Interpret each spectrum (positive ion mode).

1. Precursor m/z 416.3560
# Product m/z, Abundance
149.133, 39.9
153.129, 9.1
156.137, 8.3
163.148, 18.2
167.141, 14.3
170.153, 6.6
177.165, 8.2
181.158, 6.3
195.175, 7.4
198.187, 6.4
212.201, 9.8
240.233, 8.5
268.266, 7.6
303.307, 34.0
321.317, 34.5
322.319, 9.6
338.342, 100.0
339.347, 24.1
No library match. No confident formula. Low-mass fragments fit 163.148 C12H19+, 149.133 C11H17+. It comes off at 334 s.

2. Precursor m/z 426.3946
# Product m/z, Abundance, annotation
149.131, 24.8, 
153.128, 19.8, C10H17O+
156.138, 6.3, C9H18NO+
163.146, 11.0, 
167.145, 11.9, 
169.157, 22.9, 
170.156, 6.3, 
177.163, 5.9, C13H21+
187.169, 12.1, C11H23O2+
205.195, 34.0, C15H25+
206.198, 5.6, 
223.207, 43.5, 
224.210, 5.3, 
231.134, 8.5, 
240.232, 100.0, C15H30NO+
241.232, 14.7, 
258.244, 31.8, 
259.247, 6.5, 
C26H52NO3+; most likely C26H51NO3 as [M+H]+. No structure assigned. A better scan would help confirm this. It comes off at 334 s.

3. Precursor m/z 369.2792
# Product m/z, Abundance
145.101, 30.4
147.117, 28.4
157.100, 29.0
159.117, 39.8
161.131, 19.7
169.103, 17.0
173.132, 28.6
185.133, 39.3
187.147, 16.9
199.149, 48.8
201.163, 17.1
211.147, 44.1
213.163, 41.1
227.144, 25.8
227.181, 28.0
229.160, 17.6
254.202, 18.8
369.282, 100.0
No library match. No confident formula. Low-mass fragments fit 173.132 C13H17+, 159.117 C12H15+, 147.117 C11H15+, 145.101 C11H13+. It comes off at 334 s.

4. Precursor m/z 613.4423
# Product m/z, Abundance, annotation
370.284, 2.1, 
371.289, 2.1, 
425.267, 2.0, 
427.283, 100.0, C25H40NaO4+
428.285, 24.6, 
429.288, 4.5, 
445.293, 6.6, C25H42NaO5+
446.297, 2.3, 
611.431, 2.2, 
613.442, 99.1, precursor
Best ion formula, uncertain: C36H62NaO6+. A better scan would help confirm this. It comes off at 335 s.

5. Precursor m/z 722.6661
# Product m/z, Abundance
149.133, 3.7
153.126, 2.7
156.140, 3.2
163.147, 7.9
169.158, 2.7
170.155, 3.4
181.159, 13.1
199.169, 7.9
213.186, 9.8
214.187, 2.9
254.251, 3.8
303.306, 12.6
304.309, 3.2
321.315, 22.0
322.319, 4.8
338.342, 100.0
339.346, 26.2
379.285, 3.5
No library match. Tentative formulas, best first: C45H88NO5+ (52% of fragment height). If right, neutral C45H84O5, [M+NH4]+. If C45H88NO5+: main product ions: 338.342 C22H44NO+, 321.315 C22H41O+, 303.306 C22H39+, 199.169 C12H23O2+, 181.159 C12H21O+, 163.147 C12H19+. It comes off at 335 s.

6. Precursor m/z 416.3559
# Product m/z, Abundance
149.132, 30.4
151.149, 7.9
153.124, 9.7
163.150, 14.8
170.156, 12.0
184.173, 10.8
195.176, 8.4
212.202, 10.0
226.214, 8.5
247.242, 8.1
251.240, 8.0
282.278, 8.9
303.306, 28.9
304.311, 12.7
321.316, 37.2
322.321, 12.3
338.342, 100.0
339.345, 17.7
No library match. No confident formula. Low-mass fragments fit 151.149 C11H19+. It comes off at 336 s.

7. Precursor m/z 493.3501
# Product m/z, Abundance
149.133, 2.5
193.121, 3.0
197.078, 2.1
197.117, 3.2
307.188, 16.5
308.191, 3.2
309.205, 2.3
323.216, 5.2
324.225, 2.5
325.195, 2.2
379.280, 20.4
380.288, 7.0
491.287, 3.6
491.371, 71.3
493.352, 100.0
Best ion formula, uncertain: C27H50NaO6+. It comes off at 346 s.

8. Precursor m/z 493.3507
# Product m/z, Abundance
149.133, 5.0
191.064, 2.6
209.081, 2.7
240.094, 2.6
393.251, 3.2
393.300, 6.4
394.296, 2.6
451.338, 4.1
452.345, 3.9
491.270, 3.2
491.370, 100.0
Ion formula C27H50NaO6+; adduct and structure open. A better scan would help confirm this. It comes off at 350 s.

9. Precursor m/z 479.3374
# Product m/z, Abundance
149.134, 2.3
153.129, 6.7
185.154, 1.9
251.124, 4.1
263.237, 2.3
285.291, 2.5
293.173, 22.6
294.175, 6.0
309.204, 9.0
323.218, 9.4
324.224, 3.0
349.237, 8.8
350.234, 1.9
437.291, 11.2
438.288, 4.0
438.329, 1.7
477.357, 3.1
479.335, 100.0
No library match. No confident formula. Mass differences fit C3H6 to 437.291. It comes off at 351 s.

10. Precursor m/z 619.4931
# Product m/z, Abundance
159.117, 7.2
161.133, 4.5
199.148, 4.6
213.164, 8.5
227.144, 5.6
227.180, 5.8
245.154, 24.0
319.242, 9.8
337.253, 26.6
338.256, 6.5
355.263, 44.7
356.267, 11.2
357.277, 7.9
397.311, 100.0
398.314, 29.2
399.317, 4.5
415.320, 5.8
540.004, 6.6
Ion formula C38H67O6+; adduct and structure open. Much of the strong signal is not assigned to this ion. It comes off at 354 s.

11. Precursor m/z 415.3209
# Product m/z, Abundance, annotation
145.100, 40.4, 
159.118, 55.9, C12H15+
185.132, 24.7, C14H17+
199.147, 28.0, C15H19+
209.133, 18.5, C16H17+
213.164, 41.7, C16H21+
226.217, 60.1, 
227.142, 33.3, C16H19O+
227.179, 23.1, C17H23+
227.220, 23.2, 
245.152, 100.0, 
254.204, 19.9, C19H26+•
319.241, 23.4, 
337.253, 45.9, C24H33O+ loss of C3H10O2
355.263, 97.9, C24H35O2+ loss of C3H8O
356.263, 19.2, 
397.311, 81.4, C27H41O2+ loss of H2O
398.315, 20.9, 
Ion formula C27H43O3+; adduct and structure open. Class: Steroids and steroid derivatives. It comes off at 355 s.

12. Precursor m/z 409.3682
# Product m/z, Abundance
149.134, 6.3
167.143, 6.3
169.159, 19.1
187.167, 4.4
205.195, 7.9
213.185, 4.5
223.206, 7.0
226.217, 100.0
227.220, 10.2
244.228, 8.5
Best ion formula, uncertain: C26H49O3+. This ion alone may not settle the call. Much of the strong signal is not assigned to this ion. It comes off at 355 s.

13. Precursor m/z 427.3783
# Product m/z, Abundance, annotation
149.132, 56.2, C11H17+
151.147, 21.7, C11H19+
153.127, 29.0, C10H17O+
157.122, 5.1, C9H17O2+
163.148, 17.1, C12H19+
167.143, 18.7, C11H19O+
169.159, 100.0, C11H21O+
170.162, 14.0, 
181.159, 8.0, C12H21O+
186.188, 5.8, 
187.169, 82.8, C11H23O2+
188.173, 12.3, 
205.195, 77.5, C15H25+
206.197, 14.9, 
223.206, 56.8, C15H27O+
224.209, 10.6, 
240.232, 53.1, 
241.216, 16.1, C15H29O2+
C26H51O4+; most likely C26H50O4 as [M+H]+. No structure assigned. Class: Fatty Acyls. It comes off at 356 s.
Chance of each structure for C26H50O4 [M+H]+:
  15-undecanoyloxypentadecanoic acid, CCCCCCCCCCC(=O)OCCCCCCCCCCCCCCC(=O)O, p=30%
  CCCCCCCCCCCCC(CC(=O)O)OC(=O)CCCCCCCCCC (in silico), p=6%
  other, p=64%

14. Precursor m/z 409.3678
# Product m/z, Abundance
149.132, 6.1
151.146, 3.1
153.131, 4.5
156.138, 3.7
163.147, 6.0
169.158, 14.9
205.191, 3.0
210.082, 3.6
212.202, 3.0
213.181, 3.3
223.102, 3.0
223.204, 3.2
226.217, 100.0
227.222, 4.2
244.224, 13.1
Best ion formula, uncertain: C26H49O3+. This ion alone may not settle the call. Much of the strong signal is not assigned to this ion. It comes off at 358 s.

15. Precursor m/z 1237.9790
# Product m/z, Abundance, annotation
245.155, 3.1, 
319.241, 2.0, 
337.253, 10.6, C24H33O+
338.256, 2.7, 
355.263, 10.4, C24H35O2+
356.267, 2.8, 
397.310, 100.0, C27H41O2+
398.314, 28.7, 
399.317, 4.0, 
415.321, 21.9, C27H43O3+
416.324, 6.0, 
433.332, 2.1, 
583.473, 6.3, 
584.477, 2.8, 
Tentatively CCCCCCCCCCCCCC(=O)OC1CCC2(C)C(C1)CC(O)C1C2CC(O)C2(C)C(C(C)CCC(=O)O)CCC12 or a related isomer (C38H66O6, [2M+H]+). Class: Steroids and steroid derivatives. This ion alone may not settle the call. It comes off at 360 s.

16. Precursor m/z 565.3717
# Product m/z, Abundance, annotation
155.069, 20.5, 
213.186, 79.8, C13H25O2+
251.124, 28.1, 
265.141, 88.7, C13H22NaO4+
269.135, 21.5, C12H22NaO5+
297.136, 17.9, 
323.217, 28.4, 
353.235, 57.7, 
355.212, 29.9, C19H31O6+
377.269, 28.4, C23H37O4+
379.210, 62.0, C19H32NaO6+
381.262, 21.7, 
391.282, 50.0, C22H40NaO4+
392.281, 21.8, 
405.297, 17.3, C23H42NaO4+
437.298, 49.2, 
562.404, 33.7, 
563.432, 100.0, 
C30H54NaO8+; most likely C30H54O8 as [M+Na]+. No structure assigned. A better scan would help confirm this. It comes off at 363 s.

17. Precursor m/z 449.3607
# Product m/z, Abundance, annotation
193.083, 2.3, C9H14NaO3+
240.230, 4.4, 
262.214, 4.6, 
407.314, 18.4, C23H44NaO4+ loss of C3H6
408.327, 2.5, 
449.362, 100.0, precursor
Best ion formula, uncertain: C26H50NaO4+. It comes off at 364 s.
Chance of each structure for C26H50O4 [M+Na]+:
  Dioctyl sebacate, CCCCCCCCOC(=O)CCCCCCCCC(=O)OCCCCCCCC, p=31%
  other, p=69%

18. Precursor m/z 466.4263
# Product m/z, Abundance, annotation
147.117, 51.0, C11H15+
149.133, 26.3, C11H17+
151.148, 18.1, C11H19+
161.133, 38.6, C12H17+
163.149, 25.1, 
165.164, 21.0, C12H21+
167.142, 22.3, C11H19O+
175.147, 24.6, 
179.180, 26.3, C13H23+
226.217, 28.2, C14H28NO+
240.233, 51.7, C15H30NO+
245.226, 80.3, C18H29+
263.238, 94.8, C18H31O+
268.263, 100.0, C17H34NO+
280.265, 68.0, 
299.305, 40.3, 
463.396, 81.9, 
464.402, 38.6, 
Best ion formula, uncertain: C29H56NO3+. It comes off at 364 s.

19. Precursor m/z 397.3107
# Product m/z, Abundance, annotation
145.101, 44.4, C11H13+
147.115, 29.6, 
157.101, 25.9, C12H13+
159.116, 41.6, 
161.132, 26.5, C12H17+
171.116, 22.6, C13H15+
185.133, 37.3, C14H17+
199.147, 24.4, 
211.148, 35.4, C16H19+
213.163, 55.7, C16H21+
225.164, 22.9, C17H21+
227.181, 31.9, 
245.155, 38.2, 
247.168, 21.9, 
261.187, 24.0, 
337.253, 33.2, C24H33O+ loss of C3H8O
355.263, 100.0, C24H35O2+ loss of C3H6
397.311, 65.6, precursor
Best ion formula, uncertain: C27H41O2+. It comes off at 366 s.

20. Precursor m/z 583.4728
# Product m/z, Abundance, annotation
145.101, 14.1, C11H13+
159.116, 9.9, C12H15+
185.132, 9.9, C14H17+
199.147, 14.4, 
209.132, 15.3, C16H17+
211.147, 9.7, 
213.165, 18.8, 
227.145, 21.9, 
227.179, 17.9, C17H23+
245.154, 62.5, C16H21O2+
319.243, 25.1, C24H31+
337.252, 35.8, C24H33O+
338.258, 9.9, 
355.264, 91.8, C24H35O2+
356.267, 24.9, 
397.310, 100.0, C27H41O2+
398.313, 31.4, 
581.438, 57.0, 
Best ion formula, uncertain: C38H63O4+. It comes off at 369 s.
Chance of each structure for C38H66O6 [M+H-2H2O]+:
  CCCCCCCCCCCCCC(=O)OC1CCC2(C)C(C1)CC(O)C1C2CC(O)C2(C)C(C(C)CCC(=O)O)CCC12, p=48%
  other, p=52%

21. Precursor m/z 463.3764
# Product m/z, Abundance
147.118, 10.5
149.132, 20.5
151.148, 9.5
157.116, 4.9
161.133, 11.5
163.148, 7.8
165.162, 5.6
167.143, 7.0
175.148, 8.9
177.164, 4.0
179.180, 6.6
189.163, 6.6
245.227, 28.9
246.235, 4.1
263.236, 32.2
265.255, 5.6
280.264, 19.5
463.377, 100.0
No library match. No confident formula. Low-mass fragments fit 167.143 C11H19O+, 163.148 C12H19+, 161.133 C12H17+, 151.148 C11H19+, 149.132 C11H17+. It comes off at 373 s.

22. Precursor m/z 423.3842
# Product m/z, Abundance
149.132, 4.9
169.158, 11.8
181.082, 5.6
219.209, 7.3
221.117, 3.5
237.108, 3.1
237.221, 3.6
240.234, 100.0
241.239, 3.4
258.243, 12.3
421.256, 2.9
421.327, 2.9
Ion formula C27H51O3+; adduct and structure open. This ion alone may not settle the call. Much of the strong signal is not assigned to this ion. It comes off at 373 s.

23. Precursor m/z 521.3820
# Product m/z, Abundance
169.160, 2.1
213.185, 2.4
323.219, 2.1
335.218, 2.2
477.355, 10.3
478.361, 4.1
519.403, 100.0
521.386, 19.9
Best ion formula, uncertain: C29H54NaO6+. A better scan would help confirm this. Much of the strong signal is not assigned to this ion. It comes off at 375 s.

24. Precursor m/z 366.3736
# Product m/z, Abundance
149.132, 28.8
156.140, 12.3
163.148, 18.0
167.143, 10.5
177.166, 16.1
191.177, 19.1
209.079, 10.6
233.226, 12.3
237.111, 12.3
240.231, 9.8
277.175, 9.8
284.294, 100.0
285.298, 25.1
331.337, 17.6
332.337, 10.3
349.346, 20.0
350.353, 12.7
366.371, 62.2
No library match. Tentative formulas, best first: C24H48NO+ (31% of fragment height). If right, neutral C24H47NO, [M+H]+. If C24H48NO+: assigned ions: 349.346 C24H45O+, 284.294 C18H38NO+, 240.231 C15H30NO+, 167.143 C11H19O+, 163.148 C12H19+, 149.132 C11H17+. Mass differences fit NH3 to 349.346. It comes off at 377 s.

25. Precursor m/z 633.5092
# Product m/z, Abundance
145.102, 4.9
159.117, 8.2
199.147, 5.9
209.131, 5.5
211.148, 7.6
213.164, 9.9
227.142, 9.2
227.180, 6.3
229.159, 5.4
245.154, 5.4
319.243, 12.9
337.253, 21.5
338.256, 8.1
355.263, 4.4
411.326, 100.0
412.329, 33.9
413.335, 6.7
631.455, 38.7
Best ion formula, uncertain: C39H69O6+. Much of the strong signal is not assigned to this ion. It comes off at 379 s.

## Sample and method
Instrument: maXis
Study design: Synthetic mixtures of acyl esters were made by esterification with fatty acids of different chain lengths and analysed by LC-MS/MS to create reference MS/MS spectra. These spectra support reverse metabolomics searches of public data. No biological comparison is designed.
Sample metadata: material: synthetic acyl ester mixture with fatty acid C11:0; run type: standard; method: LC-MS/MS, maXis Q-ToF, positive mode
Study: Synthetic mixtures of acyl esters
Repository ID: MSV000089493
